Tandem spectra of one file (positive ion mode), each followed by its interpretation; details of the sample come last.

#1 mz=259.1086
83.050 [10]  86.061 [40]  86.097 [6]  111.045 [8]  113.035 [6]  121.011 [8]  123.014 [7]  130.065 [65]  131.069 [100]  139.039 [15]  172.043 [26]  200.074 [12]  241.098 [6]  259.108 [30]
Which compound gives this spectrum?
Tentative composition C14H15N2O3+. A better scan would help confirm this. RT = 8.5 min

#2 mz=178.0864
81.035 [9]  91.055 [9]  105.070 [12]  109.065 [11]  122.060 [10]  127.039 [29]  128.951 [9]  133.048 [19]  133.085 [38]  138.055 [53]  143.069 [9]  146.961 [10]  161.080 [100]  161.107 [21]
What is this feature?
Ion formula C10H12NO2+; adduct and structure open. A better scan would help confirm this. Some main peaks are unassigned, so the spectrum may be mixed. RT = 8.4 min

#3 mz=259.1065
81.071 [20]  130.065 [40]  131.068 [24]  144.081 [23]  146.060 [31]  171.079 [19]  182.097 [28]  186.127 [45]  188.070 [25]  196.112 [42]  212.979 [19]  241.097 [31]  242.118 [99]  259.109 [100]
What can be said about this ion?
Losses from the precursor: H2O to 241.097, C5H7NO3 to 130.065. Low-mass fragments fit 144.081 C10H10N+, 130.065 C9H8N+. RT = 8.5 min

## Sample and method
Organism or sample type: Streptomyces scabies
Mass spectrometer: Q Exactive
Extract: methanol
Genotype: wild type
Medium: YMS
Dataset: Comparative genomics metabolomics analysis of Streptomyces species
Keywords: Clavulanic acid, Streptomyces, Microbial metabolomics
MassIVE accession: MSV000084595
